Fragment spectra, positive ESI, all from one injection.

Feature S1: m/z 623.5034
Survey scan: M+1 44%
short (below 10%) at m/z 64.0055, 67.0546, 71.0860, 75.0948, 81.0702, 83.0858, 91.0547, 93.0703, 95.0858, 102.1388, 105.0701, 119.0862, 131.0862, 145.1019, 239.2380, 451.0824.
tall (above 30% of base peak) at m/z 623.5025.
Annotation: Tentative composition C41H67O4+. Observed at 6.6 min. Energy setting: 22.5.

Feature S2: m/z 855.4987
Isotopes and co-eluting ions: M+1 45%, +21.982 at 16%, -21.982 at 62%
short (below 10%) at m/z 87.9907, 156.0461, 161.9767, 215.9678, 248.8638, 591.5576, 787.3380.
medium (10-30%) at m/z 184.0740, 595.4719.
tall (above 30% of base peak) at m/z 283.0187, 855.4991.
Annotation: Tentatively the lipid PI 34:3 (C43H77O13P, [M+Na]+). This ion alone may not settle the call. Estimated probability 0.67. Observed at 6.7 min. Energy setting: 22.5.

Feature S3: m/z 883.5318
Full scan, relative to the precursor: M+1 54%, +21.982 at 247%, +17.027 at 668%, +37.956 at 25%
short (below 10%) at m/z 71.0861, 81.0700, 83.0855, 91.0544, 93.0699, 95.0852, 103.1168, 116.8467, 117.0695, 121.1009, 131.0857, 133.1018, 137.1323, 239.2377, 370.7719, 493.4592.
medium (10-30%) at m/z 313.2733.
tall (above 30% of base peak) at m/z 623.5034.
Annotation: Fragments: 313.2733 C19H37O3+, 81.0700 C6H9+. Tentatively the lipid PI 38:6 (C47H79O13P, [M+H]+). Estimated probability 0.58. Observed at 6.6 min. Energy setting: 22.5.

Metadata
Sample origin: Homo sapiens
Acquired on: Thermo Q Exactive Orbitrap
Study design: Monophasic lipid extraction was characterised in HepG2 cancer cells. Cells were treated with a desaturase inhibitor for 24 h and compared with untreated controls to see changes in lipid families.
Strain: HepG2
Time: 24 h
Treatment: desaturase inhibitor
Material: HepG2 cells
Method: Reversed phase; Acquity CSH C18 (100 x 2.1mm, 1.7um)
Study: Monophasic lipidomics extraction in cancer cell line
